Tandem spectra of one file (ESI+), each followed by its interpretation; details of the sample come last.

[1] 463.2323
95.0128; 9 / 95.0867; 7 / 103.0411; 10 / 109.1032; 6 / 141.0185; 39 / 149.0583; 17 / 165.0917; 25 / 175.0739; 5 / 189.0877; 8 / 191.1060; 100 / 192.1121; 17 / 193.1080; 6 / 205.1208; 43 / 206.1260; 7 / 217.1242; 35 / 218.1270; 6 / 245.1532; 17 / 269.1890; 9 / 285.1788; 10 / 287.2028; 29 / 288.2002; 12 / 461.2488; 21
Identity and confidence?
Low-mass fragments fit 165.0917 C10H13O2+, 141.0185 C6H5O4+, 95.0128 C5H3O2+. RT 359 s.

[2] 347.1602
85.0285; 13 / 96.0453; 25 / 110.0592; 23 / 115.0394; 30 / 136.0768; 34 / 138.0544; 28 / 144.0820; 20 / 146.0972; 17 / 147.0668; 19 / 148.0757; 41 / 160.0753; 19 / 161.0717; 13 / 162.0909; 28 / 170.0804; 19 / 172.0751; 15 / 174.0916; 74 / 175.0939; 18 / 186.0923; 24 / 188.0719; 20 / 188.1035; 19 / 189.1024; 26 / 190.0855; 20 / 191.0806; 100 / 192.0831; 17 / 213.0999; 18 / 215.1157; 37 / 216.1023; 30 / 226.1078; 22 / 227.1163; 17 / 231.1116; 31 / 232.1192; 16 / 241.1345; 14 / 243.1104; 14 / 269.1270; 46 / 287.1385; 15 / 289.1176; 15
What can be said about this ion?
Ion formula C18H23N2O5+; adduct and structure open. Estimated probability 0.91. RT 287 s.
Peaks: 289.1176: C15H17N2O4+ (loss of C3H6O); 287.1385: C16H19N2O3+ (loss of C2H4O2); 269.1270: C13H19NO5+•; 243.1104: C11H17NO5+•; 241.1345: C15H17N2O+ (loss of C3H6O4); 227.1163: C11H17NO4+•; 226.1078: C11H16NO4+ (loss of C7H7NO); 216.1023: C13H14NO2+ (loss of C5H9NO3); 213.0999: C10H15NO4+•; 190.0855: C11H12NO2+ (loss of C7H11NO3); 189.1024: C11H13N2O+ (loss of C7H10O4); 186.0923: C12H12NO+ (loss of C6H11NO4); 174.0916: C11H12NO+ (loss of C7H11NO4); 172.0751: C11H10NO+ (loss of C7H13NO4); 170.0804: C8H12NO3+ (loss of C10H11NO2); 162.0909: C10H12NO+ (loss of C8H11NO4); 161.0717: C9H9N2O+ (loss of C9H14O4); 160.0753: C10H10NO+ (loss of C8H13NO4); 148.0757: C9H10NO+ (loss of C9H13NO4); 146.0972: C10H12N+; 138.0544: C7H8NO2+; 115.0394: C5H7O3+; 110.0592: C6H8NO+; 96.0453: C5H6NO+; 85.0285: C4H5O2+

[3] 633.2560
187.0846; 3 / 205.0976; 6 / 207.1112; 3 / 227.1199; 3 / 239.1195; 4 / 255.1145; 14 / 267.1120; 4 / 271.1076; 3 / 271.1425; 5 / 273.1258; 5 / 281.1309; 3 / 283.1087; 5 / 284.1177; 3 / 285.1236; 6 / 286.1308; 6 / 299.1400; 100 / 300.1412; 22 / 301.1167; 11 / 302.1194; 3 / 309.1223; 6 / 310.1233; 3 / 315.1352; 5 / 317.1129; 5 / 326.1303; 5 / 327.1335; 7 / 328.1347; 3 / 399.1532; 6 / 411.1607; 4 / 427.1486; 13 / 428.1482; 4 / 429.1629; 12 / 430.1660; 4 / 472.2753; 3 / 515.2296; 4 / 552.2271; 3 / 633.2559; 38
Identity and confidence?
Best ion formula, uncertain: C33H37N4O9+. Estimated probability 0.66. RT 337 s.
Peaks: 633.2559: C33H37N4O9+ (precursor); 429.1629: C17H25N4O9+; 427.1486: C22H23N2O7+; 411.1607: C27H23O4+; 327.1335: C18H19N2O4+; 317.1129: C16H17N2O5+; 315.1352: C17H19N2O4+; 309.1223: C18H17N2O3+; 301.1167: C13H19NO7+•; 299.1400: C17H19N2O3+; 285.1236: C16H17N2O3+; 283.1087: C16H15N2O3+; 267.1120: C16H15N2O2+; 205.0976: C11H13N2O2+

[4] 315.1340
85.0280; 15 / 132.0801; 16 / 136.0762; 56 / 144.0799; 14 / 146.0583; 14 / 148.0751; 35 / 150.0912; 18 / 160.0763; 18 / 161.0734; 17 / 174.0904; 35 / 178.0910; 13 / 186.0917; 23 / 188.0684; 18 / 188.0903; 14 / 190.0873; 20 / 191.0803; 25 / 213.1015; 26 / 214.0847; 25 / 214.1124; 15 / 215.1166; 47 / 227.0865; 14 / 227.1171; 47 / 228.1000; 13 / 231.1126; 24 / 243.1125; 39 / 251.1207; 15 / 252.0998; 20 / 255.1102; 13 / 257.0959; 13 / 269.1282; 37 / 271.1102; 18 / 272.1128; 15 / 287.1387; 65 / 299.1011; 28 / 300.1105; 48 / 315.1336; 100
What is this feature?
Ion C17H19N2O4+, likely [M+H]+ of C17H18N2O4; structure open. A better scan would help confirm this. Estimated probability 0.80. RT 306 s.
Peaks: 315.1336: C17H19N2O4+ (precursor); 300.1105: C16H16N2O4+•; 287.1387: C16H19N2O3+ (loss of CO); 269.1282: C16H17N2O2+ (loss of CH2O2); 243.1125: C14H15N2O2+ (loss of C3H4O2); 231.1126: C13H15N2O2+ (loss of C4H4O2); 227.1171: C14H15N2O+ (loss of C3H4O3); 213.1015: C13H13N2O+ (loss of C4H6O3); 190.0873: C11H12NO2+ (loss of C6H7NO2); 186.0917: C12H12NO+ (loss of C5H7NO3); 160.0763: C10H10NO+ (loss of C7H9NO3); 150.0912: C9H12NO+ (loss of C8H7NO3); 148.0751: C9H10NO+ (loss of C8H9NO3); 144.0799: C10H10N+ (loss of C7H9NO4); 136.0762: C8H10NO+ (loss of C9H9NO3); 132.0801: C9H10N+ (loss of C8H9NO4); 85.0280: C4H5O2+
Chance of each structure for C17H18N2O4 [M+H]+: C=CC1=C(C)C(=O)NC1=Cc1[nH]c(C=O)c(CCC(=O)O)c1C 15%; C=CC1=C(C)C(=Cc2[nH]c(C=O)c(CCC(=O)O)c2C)NC1=O 7%; none of these 78%

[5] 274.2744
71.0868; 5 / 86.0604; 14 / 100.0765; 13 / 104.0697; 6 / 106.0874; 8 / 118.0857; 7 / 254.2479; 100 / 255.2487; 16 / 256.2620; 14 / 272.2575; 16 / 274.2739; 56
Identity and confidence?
Ion formula C16H36NO2+; adduct and structure open. RT 352 s.

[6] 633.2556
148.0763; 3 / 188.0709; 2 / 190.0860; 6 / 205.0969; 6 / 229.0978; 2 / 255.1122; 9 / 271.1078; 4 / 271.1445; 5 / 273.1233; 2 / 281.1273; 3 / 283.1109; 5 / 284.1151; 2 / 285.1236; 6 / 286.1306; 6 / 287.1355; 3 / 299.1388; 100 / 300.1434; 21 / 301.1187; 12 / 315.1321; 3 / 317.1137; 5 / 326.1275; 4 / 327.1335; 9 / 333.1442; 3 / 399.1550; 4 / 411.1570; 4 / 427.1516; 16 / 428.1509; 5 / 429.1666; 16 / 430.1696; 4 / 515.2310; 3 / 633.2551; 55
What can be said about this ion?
Best ion formula, uncertain: C33H37N4O9+. Estimated probability 0.66. RT 336 s.
Peaks: 633.2551: C33H37N4O9+ (precursor); 429.1666: C22H25N2O7+; 428.1509: C26H22NO5+; 427.1516: C22H23N2O7+; 327.1335: C18H19N2O4+; 317.1137: C16H17N2O5+; 301.1187: C16H17N2O4+; 299.1388: C17H19N2O3+; 285.1236: C16H17N2O3+; 271.1445: C16H19N2O2+; 255.1122: C15H15N2O2+; 205.0969: C11H13N2O2+; 190.0860: C11H12NO2+

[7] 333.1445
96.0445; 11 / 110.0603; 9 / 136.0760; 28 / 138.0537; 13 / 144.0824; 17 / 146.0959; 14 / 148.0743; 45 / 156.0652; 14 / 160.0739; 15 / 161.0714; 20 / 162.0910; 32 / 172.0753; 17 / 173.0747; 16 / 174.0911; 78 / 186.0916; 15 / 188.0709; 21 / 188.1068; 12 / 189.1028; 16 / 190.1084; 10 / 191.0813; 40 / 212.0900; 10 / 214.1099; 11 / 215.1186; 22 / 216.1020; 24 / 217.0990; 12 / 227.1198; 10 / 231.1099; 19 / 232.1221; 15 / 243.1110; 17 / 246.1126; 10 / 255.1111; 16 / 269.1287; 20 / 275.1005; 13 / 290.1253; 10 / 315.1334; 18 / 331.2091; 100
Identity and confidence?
Likely calcium adduct ion: CaC11H25N4O5+. Estimated probability 0.53. RT 256 s.

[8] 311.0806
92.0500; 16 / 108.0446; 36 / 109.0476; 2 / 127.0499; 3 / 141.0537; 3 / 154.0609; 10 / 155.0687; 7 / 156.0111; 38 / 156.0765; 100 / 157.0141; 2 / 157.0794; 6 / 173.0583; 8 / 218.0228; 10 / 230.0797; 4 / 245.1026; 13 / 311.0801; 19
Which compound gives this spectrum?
[M+H]+ of C12H14N4O4S, probably Sulfadimethoxine, COc1cc(NS(=O)(=O)c2ccc(N)cc2)nc(OC)n1. Estimated probability 0.79. RT 262 s.
Peaks: 311.0801: C12H15N4O4S+ (precursor); 245.1026: C12H13N4O2+ (loss of H2O2S); 218.0228: C6H8N3O4S+ (loss of C6H7N); 156.0765: C6H10N3O2+ (loss of C6H5NO2S); 156.0111: C6H6NO2S+ (loss of C6H9N3O2); 154.0609: C6H8N3O2+ (loss of C6H7NO2S); 108.0446: C6H6NO+; 92.0500: C6H6N+
Chance of each structure for C12H14N4O4S [M+H]+: Sulfadimethoxine, COc1cc(NS(=O)(=O)c2ccc(N)cc2)nc(OC)n1 79%; sulphamoprine, COc1cc(OC)nc(NS(=O)(=O)c2ccc(N)cc2)n1 9%; Sulfadoxine, COc1ncnc(NS(=O)(=O)c2ccc(N)cc2)c1OC 5%; none of these 7%

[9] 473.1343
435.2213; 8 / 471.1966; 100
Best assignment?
Ion formula C18H25N4O9S+; adduct and structure open. A better scan would help confirm this. Much of the strong signal is not assigned to this ion. RT 224 s.

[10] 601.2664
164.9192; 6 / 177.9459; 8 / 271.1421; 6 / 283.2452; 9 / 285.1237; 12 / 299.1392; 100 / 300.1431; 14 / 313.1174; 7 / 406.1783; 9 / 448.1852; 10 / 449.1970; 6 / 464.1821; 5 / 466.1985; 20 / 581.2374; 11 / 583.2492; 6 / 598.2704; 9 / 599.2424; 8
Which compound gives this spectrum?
Ion C33H37N4O7+, likely [M+H]+ of C33H36N4O7; structure open. Likely class: Tetrapyrroles and derivatives. A better scan would help confirm this. Estimated probability 0.86. RT 314 s.
Peaks: 466.1985: C25H28N3O6+ (loss of C8H9NO); 464.1821: C25H26N3O6+ (loss of C8H11NO); 448.1852: C25H26N3O5+ (loss of C8H11NO2); 313.1174: C17H17N2O4+; 299.1392: C17H19N2O3+; 285.1237: C16H17N2O3+
Chance of each structure for C33H36N4O7 [M+H]+: C=CC1=C(C)C(=Cc2[nH]c(Cc3[nH]c(C=C4NC(=O)C(C)=C4C=C)c(C)c3CCC(=O)O)c(CCC(=O)O)c2C)[NH+]([O-])C1=O 4%; C=CC1=C(C)C(=Cc2[nH]c(Cc3[nH]c(C4OC45NC(=O)C(C)=C5C=C)c(C)c3CCC(=O)O)c(CCC(=O)O)c2C)NC1=O 3%; C=CC1=C(C)C(=Cc2[nH]c(Cc3[nH]c(C=C4NC(=O)C(C)=C4C4CO4)c(C)c3CCC(=O)O)c(CCC(=O)O)c2C)NC1=O (in silico) 3%; none of these 90%

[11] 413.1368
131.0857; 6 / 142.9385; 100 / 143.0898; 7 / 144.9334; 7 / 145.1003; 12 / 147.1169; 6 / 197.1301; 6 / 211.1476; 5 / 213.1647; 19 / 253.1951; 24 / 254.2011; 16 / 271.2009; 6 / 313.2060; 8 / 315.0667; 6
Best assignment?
Low-mass fragments fit 147.1169 C11H15+, 131.0857 C10H11+. RT 300 s.

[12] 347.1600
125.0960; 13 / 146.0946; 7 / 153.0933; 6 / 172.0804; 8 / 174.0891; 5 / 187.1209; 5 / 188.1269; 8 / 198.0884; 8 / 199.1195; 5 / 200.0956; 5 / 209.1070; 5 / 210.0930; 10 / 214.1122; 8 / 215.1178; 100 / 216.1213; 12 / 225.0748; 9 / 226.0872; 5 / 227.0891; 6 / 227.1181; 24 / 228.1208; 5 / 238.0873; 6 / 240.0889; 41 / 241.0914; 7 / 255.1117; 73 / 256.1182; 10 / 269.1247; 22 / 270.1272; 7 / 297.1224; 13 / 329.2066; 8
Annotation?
Ion C18H23N2O5+, likely [M+H]+ of C18H22N2O5; structure open. A better scan would help confirm this. Estimated probability 0.85. RT 271 s.
Peaks: 297.1224: C17H17N2O3+ (loss of CH6O2); 256.1182: C12H18NO5+ (loss of C6H5N); 240.0889: C14H12N2O2+•; 238.0873: C15H12NO2+ (loss of C3H11NO3); 227.1181: C14H15N2O+ (loss of C4H8O4); 226.0872: C14H12NO2+ (loss of C4H11NO3); 215.1178: C13H15N2O+ (loss of C5H8O4); 209.1070: C14H13N2+ (loss of C4H10O5); 125.0960: C8H13O+

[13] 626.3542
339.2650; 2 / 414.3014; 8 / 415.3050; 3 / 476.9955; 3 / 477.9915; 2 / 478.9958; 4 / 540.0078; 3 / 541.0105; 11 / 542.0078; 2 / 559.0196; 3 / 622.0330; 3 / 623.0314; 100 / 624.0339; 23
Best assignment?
Ion formula C32H52NO11+; adduct and structure open. Much of the strong signal is not assigned to this ion. RT 321 s.

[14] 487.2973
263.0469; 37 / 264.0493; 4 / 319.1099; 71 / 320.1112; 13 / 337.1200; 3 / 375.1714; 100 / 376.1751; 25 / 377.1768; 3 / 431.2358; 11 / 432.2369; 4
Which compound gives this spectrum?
[M+H]+ of C29H43O4P; best candidate, uncertain: CC(C)(C)c1cc2c(c(C(C)(C)C)c1)OP(=O)(O)Oc1c(cc(C(C)(C)C)cc1C(C)(C)C)C2. Likely class: Organic phosphoric acids and derivatives. Estimated probability 0.53. RT 490 s.
Peaks: 431.2358: C25H36O4P+ (loss of C4H8); 375.1714: C21H28O4P+ (loss of C8H16); 319.1099: C17H20O4P+ (loss of C12H24); 263.0469: C13H12O4P+
Chance of each structure for C29H43O4P [M+H]+: CC(C)(C)c1cc2c(c(C(C)(C)C)c1)OP(=O)(O)Oc1c(cc(C(C)(C)C)cc1C(C)(C)C)C2 53%; CC(C)(C)c1ccc2c(C(C)(C)C)c1Cc1c(C(C)(C)C)ccc(c1C(C)(C)C)OP(=O)(O)O2 4%; COP1(=O)Oc2c(cc(C(C)(C)C)cc2C(C)(C)C)-c2cc(C(C)(C)C)cc(C(C)(C)C)c2O1 4%; CC(C)(C)c1cc2c(c(C(C)(C)C)c1)Cc1c(cc(C(C)(C)C)cc1C(C)(C)C)OP(=O)(O)O2 4%; none of these 35%

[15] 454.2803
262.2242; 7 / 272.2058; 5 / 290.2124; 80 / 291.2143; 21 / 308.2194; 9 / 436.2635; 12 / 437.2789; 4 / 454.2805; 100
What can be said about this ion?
Ion C24H40NO7+, likely [M+H]+ of C24H39NO7; structure open. Estimated probability 0.87. RT 271 s.
Peaks: 454.2805: C24H40NO7+ (precursor); 290.2124: C18H28NO2+ (loss of C6H12O5)

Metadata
Source: Homo sapiens
MS platform: maXis
Preparation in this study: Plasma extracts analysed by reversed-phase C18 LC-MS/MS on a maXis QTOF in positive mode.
Material: blood plasma
Method: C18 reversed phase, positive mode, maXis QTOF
Title: ONR - Human-Plasma - QTOF
Tags: human, plasma
